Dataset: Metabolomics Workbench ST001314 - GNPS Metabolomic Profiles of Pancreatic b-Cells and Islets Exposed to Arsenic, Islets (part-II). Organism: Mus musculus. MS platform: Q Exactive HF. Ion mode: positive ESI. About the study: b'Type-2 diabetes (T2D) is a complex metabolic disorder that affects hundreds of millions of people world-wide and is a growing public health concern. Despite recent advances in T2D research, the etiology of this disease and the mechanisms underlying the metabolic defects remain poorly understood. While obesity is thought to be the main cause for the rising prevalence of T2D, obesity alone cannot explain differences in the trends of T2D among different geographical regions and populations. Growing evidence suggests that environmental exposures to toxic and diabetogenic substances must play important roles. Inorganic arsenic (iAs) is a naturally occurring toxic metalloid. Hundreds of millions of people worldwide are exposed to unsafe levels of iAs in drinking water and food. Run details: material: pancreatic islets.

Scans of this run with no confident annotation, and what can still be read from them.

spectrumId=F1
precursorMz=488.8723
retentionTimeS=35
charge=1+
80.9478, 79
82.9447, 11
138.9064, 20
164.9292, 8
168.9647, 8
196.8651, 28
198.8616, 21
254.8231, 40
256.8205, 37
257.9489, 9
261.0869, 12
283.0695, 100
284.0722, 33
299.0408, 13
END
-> Likely inorganic or metal-containing ion. A better scan would help confirm this. (p = 0.78)

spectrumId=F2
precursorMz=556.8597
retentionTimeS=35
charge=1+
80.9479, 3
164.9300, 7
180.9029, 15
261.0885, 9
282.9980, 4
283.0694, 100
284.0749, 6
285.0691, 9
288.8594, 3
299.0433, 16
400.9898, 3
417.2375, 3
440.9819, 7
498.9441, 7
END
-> Likely inorganic or metal-containing ion. A better scan would help confirm this. (p = 0.78)

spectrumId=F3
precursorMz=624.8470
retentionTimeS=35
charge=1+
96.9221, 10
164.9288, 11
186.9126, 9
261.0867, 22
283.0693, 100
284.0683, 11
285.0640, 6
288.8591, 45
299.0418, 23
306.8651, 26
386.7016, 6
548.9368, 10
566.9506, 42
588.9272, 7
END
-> Likely inorganic or metal-containing ion. (p = 0.80)

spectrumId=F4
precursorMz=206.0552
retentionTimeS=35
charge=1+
80.9478, 6
86.0963, 14 [C5H12N+ loss of H2NaO4P]
146.9816, 100 [C2H5NaO4P+ loss of C3H9N]
206.0549, 48 [precursor]
END
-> [M+Na]+ of C5H14NO4P, probably Phosphocholine, C[N+](C)(C)CCOP(=O)([O-])O. Likely class: Organic phosphoric acids and derivatives. (p = 0.89).
Candidates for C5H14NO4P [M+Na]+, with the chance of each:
  89% Phosphocholine, C[N+](C)(C)CCOP(=O)([O-])O
  11% something else

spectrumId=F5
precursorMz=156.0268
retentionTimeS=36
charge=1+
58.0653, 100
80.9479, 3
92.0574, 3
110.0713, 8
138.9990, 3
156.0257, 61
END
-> Ion formula probably C4H7NNaO4+. Much of the strong signal is not assigned to this ion.

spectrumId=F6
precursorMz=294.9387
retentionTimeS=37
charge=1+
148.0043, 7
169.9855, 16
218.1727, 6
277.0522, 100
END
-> Likely inorganic or metal-containing ion. A better scan would help confirm this. (p = 0.78)

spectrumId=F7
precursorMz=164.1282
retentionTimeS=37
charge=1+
58.0653, 2 [C3H8N+ loss of C4H10O3]
62.9818, 6
85.0287, 1 [C4H5O2+ loss of C3H13NO]
102.0912, 6 [C5H12NO+ loss of C2H6O2]
105.9349, 2
116.0525, 1
118.0861, 18 [C5H12NO2+ loss of C2H6O]
120.0031, 3
120.1019, 12 [C5H14NO2+ loss of C2H4O]
120.9663, 5
128.0876, 1
129.1019, 1
146.0813, 2
164.1280, 100 [precursor]
END
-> Ion C7H18NO3+, likely [M]+ of C7H18NO3; structure open. (p = 0.85).
Candidates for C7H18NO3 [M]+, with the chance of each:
  33% tris(2-hydroxyethyl)-methylazanium, C[N+](CCO)(CCO)CCO
  67% something else

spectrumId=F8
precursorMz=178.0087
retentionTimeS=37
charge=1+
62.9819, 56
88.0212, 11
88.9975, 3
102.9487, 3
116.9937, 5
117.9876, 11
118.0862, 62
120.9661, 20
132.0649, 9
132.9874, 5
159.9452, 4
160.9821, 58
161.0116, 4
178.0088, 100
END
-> Likely inorganic or metal-containing ion. (p = 0.80)

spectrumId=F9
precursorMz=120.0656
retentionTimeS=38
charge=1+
56.0498, 24 [C3H6N+ loss of CH2O2 + H2O]
58.0653, 34 [C3H8N+ loss of CH2O3]
61.0399, 5
74.0599, 50 [C3H8NO+ loss of CH2O2]
84.9598, 19
102.0556, 18 [C4H8NO2+ loss of H2O]
102.0912, 100
END
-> [M+H]+ of C4H9NO3, probably threonine, CC(O)C(N)C(=O)O. Likely class: Carboxylic acids and derivatives. (p = 0.80).
Candidates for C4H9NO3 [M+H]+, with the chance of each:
  80% threonine, CC(O)C(N)C(=O)O
  20% something else

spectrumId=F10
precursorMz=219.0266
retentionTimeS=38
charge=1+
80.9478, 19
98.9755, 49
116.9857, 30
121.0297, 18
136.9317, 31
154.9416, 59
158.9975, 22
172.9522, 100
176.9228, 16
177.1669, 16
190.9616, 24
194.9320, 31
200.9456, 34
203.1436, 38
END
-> Likely inorganic or metal-containing ion. (p = 0.80)

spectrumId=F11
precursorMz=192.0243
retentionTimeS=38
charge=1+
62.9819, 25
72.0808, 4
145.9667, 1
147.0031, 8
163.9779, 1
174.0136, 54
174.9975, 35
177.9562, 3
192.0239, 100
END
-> Losses from the precursor: NH3 to 174.9975, H2O to 174.0136, CH3NO to 147.0031, C5H7NO3 to 62.9819.

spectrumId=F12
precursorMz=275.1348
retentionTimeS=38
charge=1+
83.0603, 23 [C4H7N2+ loss of C6H12N2O5]
84.0444, 63 [C4H6NO+ loss of C6H13N3O4]
101.0708, 7 [C4H9N2O+ loss of C6H10N2O4]
129.0659, 23 [C5H9N2O2+ loss of C5H10N2O3]
130.0499, 35 [C5H8NO3+ loss of C5H11N3O2]
147.0765, 14 [C5H11N2O3+ loss of C5H8N2O2]
195.0767, 8 [C9H11N2O3+ loss of CH8N2O2]
212.1029, 7 [C9H14N3O3+ loss of CH5NO2]
213.0872, 7 [C9H13N2O4+ loss of CH6N2O]
223.0712, 16
240.0977, 30 [C10H14N3O4+ loss of H2O + NH3]
241.0817, 46
257.1242, 100 [C10H17N4O4+ loss of H2O]
258.1082, 45 [C10H16N3O5+ loss of NH3]
END
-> [M+H]+ of C10H18N4O5; a weak lead is H-Gln-Gln-OH, NC(=O)CCC(N)C(=O)NC(CCC(N)=O)C(=O)O or something close to it. (p = 0.50).
Candidates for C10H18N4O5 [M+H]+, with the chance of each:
  42% H-Gln-Gln-OH, NC(=O)CCC(N)C(=O)NC(CCC(N)=O)C(=O)O
  58% something else

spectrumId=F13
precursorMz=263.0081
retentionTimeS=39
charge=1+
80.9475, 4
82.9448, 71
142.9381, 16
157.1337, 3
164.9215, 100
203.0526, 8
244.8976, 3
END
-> Likely inorganic or metal-containing ion. (p = 0.80)

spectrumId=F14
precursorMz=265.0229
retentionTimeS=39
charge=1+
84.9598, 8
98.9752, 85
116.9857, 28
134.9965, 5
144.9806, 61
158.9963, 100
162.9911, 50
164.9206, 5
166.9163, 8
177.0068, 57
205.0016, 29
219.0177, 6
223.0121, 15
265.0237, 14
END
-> Probably not a sample metabolite as such: calcium adduct ion, CaC7H13O8+. (p = 0.92)

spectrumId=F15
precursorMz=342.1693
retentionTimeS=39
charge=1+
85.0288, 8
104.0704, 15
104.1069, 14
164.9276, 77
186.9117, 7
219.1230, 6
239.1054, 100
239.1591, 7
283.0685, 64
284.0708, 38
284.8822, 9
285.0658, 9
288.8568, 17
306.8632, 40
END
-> Unassigned.
